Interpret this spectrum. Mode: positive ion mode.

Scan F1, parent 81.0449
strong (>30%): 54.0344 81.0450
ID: Ion formula probably C4H5N2+. Possibly formed in the source. Confidence 0.78. Eluted at 543 s.
Assigned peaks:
- 54.0344 C3H4N+
- 81.0450 C4H5N2+ (precursor)

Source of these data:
Source: Homo sapiens
Acquired on: Q Exactive
This injection: treatment: hydrogen peroxide bleaching; method: C18 LC-MS/MS positive mode DDA, Q Exactive; material: tooth crown (enamel and dentin)
Project: phase 3 300 human teeth samples
